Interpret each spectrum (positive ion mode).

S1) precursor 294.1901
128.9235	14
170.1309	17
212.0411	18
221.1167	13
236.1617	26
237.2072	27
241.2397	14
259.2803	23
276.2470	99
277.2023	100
Ion formula probably C13H28NO6+. A better scan would help confirm this. Some main peaks are unassigned, so the spectrum may be mixed. Eluted at 200 s.

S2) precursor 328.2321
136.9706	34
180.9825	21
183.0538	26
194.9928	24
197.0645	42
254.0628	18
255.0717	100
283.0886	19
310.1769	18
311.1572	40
Ion formula probably C14H34NO7+. A better scan would help confirm this. Some main peaks are unassigned, so the spectrum may be mixed. Eluted at 201 s.

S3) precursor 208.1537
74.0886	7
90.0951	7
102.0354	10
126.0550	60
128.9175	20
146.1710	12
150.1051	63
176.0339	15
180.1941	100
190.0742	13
Composition C9H22NO4+; not identified further. A better scan would help confirm this. Some main peaks are unassigned, so the spectrum may be mixed. Eluted at 202 s.

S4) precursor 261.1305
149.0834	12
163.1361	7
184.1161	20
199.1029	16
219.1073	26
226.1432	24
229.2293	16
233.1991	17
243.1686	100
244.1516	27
Ion formula probably C10H22NaO6+. Another ion of the same compound would help confirm this. Some main peaks are unassigned, so the spectrum may be mixed. Eluted at 204 s.

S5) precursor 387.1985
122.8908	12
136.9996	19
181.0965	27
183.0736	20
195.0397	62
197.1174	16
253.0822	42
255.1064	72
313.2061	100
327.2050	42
Ion formula probably C17H32NaO8+. A better scan would help confirm this. Some main peaks are unassigned, so the spectrum may be mixed. Eluted at 205 s.

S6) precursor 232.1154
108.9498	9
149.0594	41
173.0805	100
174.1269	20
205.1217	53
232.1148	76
Composition C8H19NNaO5+; not identified further. Another ion of the same compound would help confirm this. Eluted at 206 s.

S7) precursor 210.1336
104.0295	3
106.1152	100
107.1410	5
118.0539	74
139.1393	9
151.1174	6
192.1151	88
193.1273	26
Ion formula probably C8H20NO5+. A better scan would help confirm this. Some main peaks are unassigned, so the spectrum may be mixed. Eluted at 211 s.

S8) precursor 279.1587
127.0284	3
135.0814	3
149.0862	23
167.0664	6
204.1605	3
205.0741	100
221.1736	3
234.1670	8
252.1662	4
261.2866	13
Composition C16H23O4+; not identified further. A better scan would help confirm this. Some main peaks are unassigned, so the spectrum may be mixed. Eluted at 215 s.

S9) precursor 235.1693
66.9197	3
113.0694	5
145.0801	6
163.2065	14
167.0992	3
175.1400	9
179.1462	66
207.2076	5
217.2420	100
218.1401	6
Ion formula probably C15H23O2+. A better scan would help confirm this. Some main peaks are unassigned, so the spectrum may be mixed. Eluted at 219 s.

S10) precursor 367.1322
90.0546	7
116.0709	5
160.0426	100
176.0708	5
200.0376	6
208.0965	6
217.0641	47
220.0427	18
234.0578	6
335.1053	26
[M+H]+ of C17H22N2O5S, probably COC(=O)C(NC(=O)Cc1ccccc1)C1NC(C(=O)O)C(C)(C)S1. Eluted at 219 s.
Annotated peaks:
m/z 335.1053 C16H19N2O4S+ loss of CH4O
m/z 234.0578 C12H12NO2S+
m/z 220.0427 C11H10NO2S+
m/z 208.0965 C11H14NO3+ (piece *C(NC(=O)Cc1ccccc1)C(=O)OC)
m/z 200.0376 C8H10NO3S+
m/z 176.0708 C10H10NO2+
m/z 160.0426 C6H10NO2S+ (piece *C1NC(C(=O)O)C(C)(C)S1)
m/z 116.0709 C5H10NO2+
m/z 90.0546 C3H8NO2+
Chance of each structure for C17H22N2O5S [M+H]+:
0.72 COC(=O)C(NC(=O)Cc1ccccc1)C1NC(C(=O)O)C(C)(C)S1
0.28 none of these

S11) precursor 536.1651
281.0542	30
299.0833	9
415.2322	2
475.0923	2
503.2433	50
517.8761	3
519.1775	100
Likely siloxane background ion. A better scan would help confirm this. Eluted at 223 s.

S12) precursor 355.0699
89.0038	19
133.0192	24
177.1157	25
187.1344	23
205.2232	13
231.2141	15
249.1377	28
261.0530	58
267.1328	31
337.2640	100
Likely siloxane background ion. A better scan would help confirm this. Eluted at 225 s.

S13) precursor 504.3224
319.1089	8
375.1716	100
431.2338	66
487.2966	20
Ion formula probably C29H47NO4P+. Eluted at 229 s.
Annotated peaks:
m/z 487.2966 C29H44O4P+ loss of NH3
m/z 431.2338 C25H36O4P+ loss of C4H11N
m/z 375.1716 C21H28O4P+
m/z 319.1089 C17H20O4P+
Chance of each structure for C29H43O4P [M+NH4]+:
0.47 CC(C)(C)c1cc2c(c(C(C)(C)C)c1)OP(=O)(O)Oc1c(cc(C(C)(C)C)cc1C(C)(C)C)C2
0.53 none of these

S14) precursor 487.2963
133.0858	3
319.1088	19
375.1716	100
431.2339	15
Tentatively CC(C)(C)c1cc2c(c(C(C)(C)C)c1)OP(=O)(O)Oc1c(cc(C(C)(C)C)cc1C(C)(C)C)C2 (C29H43O4P, [M+H]+). Likely class: Organic phosphoric acids and derivatives. Eluted at 231 s.
Annotated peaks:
m/z 431.2339 C25H36O4P+ loss of C4H8
m/z 375.1716 C21H28O4P+
m/z 319.1088 C17H20O4P+
Chance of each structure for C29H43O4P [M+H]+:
0.52 CC(C)(C)c1cc2c(c(C(C)(C)C)c1)OP(=O)(O)Oc1c(cc(C(C)(C)C)cc1C(C)(C)C)C2
0.48 none of these

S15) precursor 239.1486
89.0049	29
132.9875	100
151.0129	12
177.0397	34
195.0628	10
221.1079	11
Composition C10H23O6+; not identified further. A better scan would help confirm this. Some main peaks are unassigned, so the spectrum may be mixed. Eluted at 236 s.

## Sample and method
Sample origin: Homo sapiens
Instrument: LTQ Orbitrap Velos
Preparation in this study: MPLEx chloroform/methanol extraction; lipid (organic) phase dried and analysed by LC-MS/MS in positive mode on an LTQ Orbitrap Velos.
Treatment: MERS-CoV delta4b mutant infection
Material: Calu-3 2B4 cells
Time: 12 hours
Method: lipidomics, positive mode
Title: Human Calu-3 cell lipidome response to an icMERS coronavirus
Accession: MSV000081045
